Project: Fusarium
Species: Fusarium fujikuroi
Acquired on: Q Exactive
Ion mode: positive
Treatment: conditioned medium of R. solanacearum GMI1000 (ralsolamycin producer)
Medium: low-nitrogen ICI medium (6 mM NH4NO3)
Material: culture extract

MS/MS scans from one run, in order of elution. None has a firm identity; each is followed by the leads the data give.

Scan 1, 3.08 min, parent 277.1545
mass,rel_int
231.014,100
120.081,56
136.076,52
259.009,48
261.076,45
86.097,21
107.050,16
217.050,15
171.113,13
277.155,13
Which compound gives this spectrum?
The ion is C15H21N2O3+. Some main peaks are unassigned, so the spectrum may be mixed.

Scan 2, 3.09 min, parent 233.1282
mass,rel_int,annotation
71.014,100,C3H3O2+
101.060,64,C5H9O2+
73.066,61,C4H9O+
168.050,45,
79.022,34,
129.055,32,
89.024,30,
143.071,29,
233.128,28,precursor
177.055,28,
Annotation?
Ion formula probably C13H17N2O2+. May be an in-source fragment.

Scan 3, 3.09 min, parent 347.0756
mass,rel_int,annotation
285.039,100,C15H9O6+ (loss of C2H6O2)
303.050,89,C15H11O7+ (loss of C2H4O)
121.065,27,C8H9O+
263.019,20,C12H7O7+ (loss of C5H8O)
286.043,17,
347.076,17,precursor
304.054,16,
281.100,13,
345.102,11,
273.040,10,C14H9O6+ (loss of C3H6O2)
What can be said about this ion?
C17H15O8+; most likely C17H14O8 as [M+H]+. No structure assigned.
